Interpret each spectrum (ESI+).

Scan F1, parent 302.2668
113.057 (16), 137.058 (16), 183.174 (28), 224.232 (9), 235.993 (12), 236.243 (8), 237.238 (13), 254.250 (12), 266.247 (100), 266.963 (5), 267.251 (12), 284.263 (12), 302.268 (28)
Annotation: Best ion formula, uncertain: C17H36NO3+. A better scan would help confirm this. (p = 0.90). It comes off at 280 s.
Annotated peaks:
- m/z 302.268 C17H36NO3+ (precursor)
- m/z 266.247 C17H32NO+
- m/z 183.174 C12H23O+
Ranked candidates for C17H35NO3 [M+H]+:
- 8% 2-(1-hydroxytridecyl)pyrrolidine-3,4-diol, CCCCCCCCCCCCC(O)C1NCC(O)C1O
- 5% 2-dodecyl-5-(hydroxymethyl)pyrrolidine-3,4-diol, CCCCCCCCCCCCC1NC(CO)C(O)C1O
- 87% none of these

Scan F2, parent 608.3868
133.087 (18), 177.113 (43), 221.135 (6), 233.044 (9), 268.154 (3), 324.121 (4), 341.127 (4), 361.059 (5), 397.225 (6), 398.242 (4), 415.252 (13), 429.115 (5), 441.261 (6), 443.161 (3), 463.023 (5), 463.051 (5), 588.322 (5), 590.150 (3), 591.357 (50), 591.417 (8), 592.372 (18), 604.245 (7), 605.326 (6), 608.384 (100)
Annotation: [M+NH4]+ of C26H54O14, probably HO-PEG13-OH, OCCOCCOCCOCCOCCOCCOCCOCCOCCOCCOCCOCCOCCO. (p = 0.88). It comes off at 186 s.
Annotated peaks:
- m/z 608.384 C26H58NO14+ (precursor)
- m/z 591.357 C26H55O14+
- m/z 415.252 C18H39O10+ (*OCCOCCOCCOCCOCCOCCOCCOCCOCCO)
- m/z 268.154 C14H22NO4+
- m/z 233.044 C12H9O5+
- m/z 177.113 C8H17O4+ (*CCOCCOCCOCCO)
Ranked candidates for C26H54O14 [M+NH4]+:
- 88% HO-PEG13-OH, OCCOCCOCCOCCOCCOCCOCCOCCOCCOCCOCCOCCOCCO
- 12% none of these

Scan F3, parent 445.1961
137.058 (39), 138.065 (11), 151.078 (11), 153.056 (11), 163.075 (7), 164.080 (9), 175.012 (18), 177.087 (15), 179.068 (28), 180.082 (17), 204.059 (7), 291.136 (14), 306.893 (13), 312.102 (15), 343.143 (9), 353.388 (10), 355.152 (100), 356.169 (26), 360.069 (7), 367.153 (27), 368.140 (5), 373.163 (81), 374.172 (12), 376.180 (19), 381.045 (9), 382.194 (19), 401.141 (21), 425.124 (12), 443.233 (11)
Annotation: Best ion formula, uncertain: C23H29N2O7+. (p = 0.51). It comes off at 218 s.
Annotated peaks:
- m/z 374.172 C21H26O6+•
- m/z 373.163 C21H25O6+
- m/z 367.153 C22H23O5+
- m/z 356.169 C17H26NO7+
- m/z 343.143 C22H19N2O2+
- m/z 312.102 C21H14NO2+
- m/z 177.087 C6H13N2O4+
- m/z 163.075 C10H11O2+
- m/z 153.056 C11H7N+•

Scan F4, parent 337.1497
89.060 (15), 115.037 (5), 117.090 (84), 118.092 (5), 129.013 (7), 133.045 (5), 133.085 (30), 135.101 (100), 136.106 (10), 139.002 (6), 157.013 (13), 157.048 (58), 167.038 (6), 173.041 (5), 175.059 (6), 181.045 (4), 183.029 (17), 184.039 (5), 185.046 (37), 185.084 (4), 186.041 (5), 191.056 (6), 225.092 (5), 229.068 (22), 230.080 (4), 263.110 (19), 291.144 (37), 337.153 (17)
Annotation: [M+H]+ of C14H24O9, probably CCOCCOCCOC(=O)CC(O)(CC(=O)OCC)C(=O)O. (p = 0.70). It comes off at 191 s.
Annotated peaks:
- m/z 291.144 C13H23O7+
- m/z 263.110 C11H19O7+ (*CC(O)(CC(=O)OCCOCCOCC)C(=O)O)
- m/z 191.056 C7H11O6+
- m/z 183.029 C8H7O5+
- m/z 175.059 C7H11O5+ (*CC(O)(CC(=O)OCC)C(=O)O)
- m/z 157.048 C7H9O4+
- m/z 157.013 C6H5O5+
- m/z 135.101 C6H15O3+ (*OCCOCCOCC)
- m/z 133.085 C6H13O3+ (*OCCOCCOCC)
- m/z 117.090 C6H13O2+ (*CCOCCOCC)
- m/z 89.060 C4H9O2+
Ranked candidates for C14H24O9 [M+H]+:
- 70% CCOCCOCCOC(=O)CC(O)(CC(=O)OCC)C(=O)O
- 30% none of these

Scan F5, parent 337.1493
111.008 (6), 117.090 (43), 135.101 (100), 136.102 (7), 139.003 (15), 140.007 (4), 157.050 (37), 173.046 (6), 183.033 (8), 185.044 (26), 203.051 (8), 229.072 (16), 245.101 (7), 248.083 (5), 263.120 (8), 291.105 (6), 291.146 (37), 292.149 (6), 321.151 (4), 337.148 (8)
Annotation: Tentatively CCOCCOCCOC(=O)CC(O)(CC(=O)OCC)C(=O)O (C14H24O9, [M+H]+). (p = 0.69). It comes off at 192 s.
Annotated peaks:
- m/z 337.148 C14H25O9+ (precursor)
- m/z 291.146 C13H23O7+
- m/z 291.105 C12H19O8+
- m/z 245.101 C11H17O6+
- m/z 185.044 C8H9O5+
- m/z 157.050 C7H9O4+
- m/z 135.101 C6H15O3+
- m/z 117.090 C6H13O2+
- m/z 111.008 C5H3O3+
Ranked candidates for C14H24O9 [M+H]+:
- 69% CCOCCOCCOC(=O)CC(O)(CC(=O)OCC)C(=O)O
- 31% none of these

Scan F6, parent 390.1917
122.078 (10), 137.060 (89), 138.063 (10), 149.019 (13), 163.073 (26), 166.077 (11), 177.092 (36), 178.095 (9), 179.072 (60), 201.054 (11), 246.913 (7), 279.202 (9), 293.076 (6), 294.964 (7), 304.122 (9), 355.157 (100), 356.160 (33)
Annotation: Ion formula C21H28NO6+; adduct and structure open. A better scan would help confirm this. (p = 0.96). It comes off at 254 s.
Annotated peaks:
- m/z 201.054 C12H9O3+
- m/z 179.072 C13H9N+•
- m/z 177.092 C11H13O2+
- m/z 166.077 C13H10+•
- m/z 137.060 C8H9O2+

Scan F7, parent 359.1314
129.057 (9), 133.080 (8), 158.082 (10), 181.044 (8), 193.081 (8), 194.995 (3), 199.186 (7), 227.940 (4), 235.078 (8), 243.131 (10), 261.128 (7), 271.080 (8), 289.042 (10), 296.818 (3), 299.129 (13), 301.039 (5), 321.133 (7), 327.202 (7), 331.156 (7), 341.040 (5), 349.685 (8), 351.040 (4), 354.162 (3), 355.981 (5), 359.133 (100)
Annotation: Ion formula C14H24NaO9+; adduct and structure open. Another ion of the same compound would help confirm this. It comes off at 188 s.

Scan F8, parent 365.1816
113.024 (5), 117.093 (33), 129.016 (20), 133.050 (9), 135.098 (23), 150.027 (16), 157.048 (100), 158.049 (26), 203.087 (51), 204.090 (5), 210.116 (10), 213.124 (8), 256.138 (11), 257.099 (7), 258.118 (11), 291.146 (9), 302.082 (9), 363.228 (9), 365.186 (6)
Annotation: Best ion formula, uncertain: C16H29O9+. Another ion of the same compound would help confirm this. Much of the strong signal is not assigned to this ion. It comes off at 242 s.

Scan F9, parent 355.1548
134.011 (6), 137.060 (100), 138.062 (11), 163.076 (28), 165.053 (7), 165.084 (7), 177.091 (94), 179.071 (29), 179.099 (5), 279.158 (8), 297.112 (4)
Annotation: Tentatively Tetrahydrocurcumin, COc1cc(CCC(=O)CC(=O)CCc2ccc(O)c(OC)c2)ccc1O (C21H24O6, [M+H-H2O]+). (p = 0.63). It comes off at 255 s.
Annotated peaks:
- m/z 297.112 C18H17O4+
- m/z 179.071 C10H11O3+
- m/z 177.091 C11H13O2+
- m/z 163.076 C10H11O2+
- m/z 137.060 C8H9O2+
Ranked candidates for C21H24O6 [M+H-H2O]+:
- 63% Tetrahydrocurcumin, COc1cc(CCC(=O)CC(=O)CCc2ccc(O)c(OC)c2)ccc1O
- 11% 1,7-bis(3-hydroxy-4-methoxyphenyl)heptane-3,5-dione, COc1ccc(CCC(=O)CC(=O)CCc2ccc(OC)c(O)c2)cc1O
- 11% COc1ccc(CCC(=O)CC(=O)CCc2ccc(O)c(OC)c2)cc1O
- 4% COc1cc(CCC(=O)CC(=O)CCc2ccc(O)c(CO)c2)ccc1O
- 11% none of these

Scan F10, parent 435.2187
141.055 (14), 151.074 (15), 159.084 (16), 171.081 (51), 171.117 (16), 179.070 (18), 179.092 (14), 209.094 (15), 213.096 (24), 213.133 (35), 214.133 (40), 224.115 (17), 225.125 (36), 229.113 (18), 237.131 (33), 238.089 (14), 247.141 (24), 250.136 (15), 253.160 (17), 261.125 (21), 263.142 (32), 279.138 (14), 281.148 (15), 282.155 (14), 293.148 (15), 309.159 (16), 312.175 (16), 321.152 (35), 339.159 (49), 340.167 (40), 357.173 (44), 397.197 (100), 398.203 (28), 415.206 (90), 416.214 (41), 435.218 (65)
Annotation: Ion formula C24H32FO6+; adduct and structure open. A better scan would help confirm this. It comes off at 257 s.

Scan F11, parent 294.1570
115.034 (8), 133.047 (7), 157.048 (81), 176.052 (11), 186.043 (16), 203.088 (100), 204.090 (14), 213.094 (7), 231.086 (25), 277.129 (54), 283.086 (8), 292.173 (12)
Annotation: Best ion formula, uncertain: C12H24NO7+. (p = 0.75). It comes off at 233 s.
Annotated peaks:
- m/z 277.129 C12H21O7+
- m/z 231.086 C10H15O6+
- m/z 157.048 C7H9O4+

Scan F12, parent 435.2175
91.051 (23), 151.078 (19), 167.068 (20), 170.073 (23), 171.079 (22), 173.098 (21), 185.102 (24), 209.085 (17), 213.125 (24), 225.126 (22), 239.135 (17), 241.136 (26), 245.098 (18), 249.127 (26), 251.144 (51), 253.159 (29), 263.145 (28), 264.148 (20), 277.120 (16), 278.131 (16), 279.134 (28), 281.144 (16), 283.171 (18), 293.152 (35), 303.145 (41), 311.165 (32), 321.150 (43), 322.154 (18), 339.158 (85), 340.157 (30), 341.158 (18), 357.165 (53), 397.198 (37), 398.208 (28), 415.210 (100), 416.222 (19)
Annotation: Tentatively Triamcinolone acetonide, CC1(C)OC2CC3C4CCC5=CC(=O)C=CC5(C)C4(F)C(O)CC3(C)C2(C(=O)CO)O1 (C24H31FO6, [M+H]+). (p = 0.66). It comes off at 259 s.
Annotated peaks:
- m/z 415.210 C24H31O6+
- m/z 397.198 C24H29O5+
- m/z 278.131 C16H19FO3+•
- m/z 263.145 C16H20FO2+
- m/z 249.127 C15H18FO2+
- m/z 245.098 C15H14FO2+
- m/z 225.126 C16H17O+
- m/z 173.098 C9H14FO2+
- m/z 171.079 C12H11O+
Ranked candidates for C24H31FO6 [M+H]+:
- 66% Triamcinolone acetonide, CC1(C)OC2CC3C4CCC5=CC(=O)C=CC5(C)C4(F)C(O)CC3(C)C2(C(=O)CO)O1
- 34% none of these

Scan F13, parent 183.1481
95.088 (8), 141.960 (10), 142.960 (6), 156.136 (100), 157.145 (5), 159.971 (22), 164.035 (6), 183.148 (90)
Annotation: Ion formula C10H19N2O+; adduct and structure open. A better scan would help confirm this. Much of the strong signal is not assigned to this ion. It comes off at 200 s.

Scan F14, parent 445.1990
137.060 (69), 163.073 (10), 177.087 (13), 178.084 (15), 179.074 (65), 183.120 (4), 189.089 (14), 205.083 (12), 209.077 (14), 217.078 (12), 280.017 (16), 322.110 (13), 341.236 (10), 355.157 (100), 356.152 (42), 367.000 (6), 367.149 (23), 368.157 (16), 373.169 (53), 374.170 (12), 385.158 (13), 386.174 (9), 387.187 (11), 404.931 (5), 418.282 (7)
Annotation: Best ion formula, uncertain: C23H29N2O7+. A better scan would help confirm this. (p = 0.65). It comes off at 219 s.
Annotated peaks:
- m/z 374.170 C21H26O6+•
- m/z 368.157 C17H24N2O7+•
- m/z 367.149 C17H23N2O7+
- m/z 209.077 C6H13N2O6+
- m/z 205.083 C7H13N2O5+
- m/z 179.074 C13H9N+•
- m/z 177.087 C6H13N2O4+
- m/z 137.060 C8H9O2+

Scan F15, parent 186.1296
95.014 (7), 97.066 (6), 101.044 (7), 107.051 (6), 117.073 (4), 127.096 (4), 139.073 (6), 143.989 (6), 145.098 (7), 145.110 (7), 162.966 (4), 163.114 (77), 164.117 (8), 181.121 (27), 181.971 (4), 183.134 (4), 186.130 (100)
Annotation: No confident formula. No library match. It comes off at 238 s.

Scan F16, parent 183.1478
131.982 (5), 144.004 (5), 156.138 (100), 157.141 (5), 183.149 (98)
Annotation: Ion C10H19N2O+, likely [M+H]+ of C10H18N2O; structure open. A better scan would help confirm this. (p = 0.88). It comes off at 203 s.
Annotated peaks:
- m/z 183.149 C10H19N2O+ (precursor)
- m/z 156.138 C9H18NO+

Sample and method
Organism or sample type: Homo sapiens
MS platform: maXis
Preparation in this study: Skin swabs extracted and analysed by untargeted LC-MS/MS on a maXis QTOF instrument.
Material: skin swab
Clinical group: psoriasis
Study: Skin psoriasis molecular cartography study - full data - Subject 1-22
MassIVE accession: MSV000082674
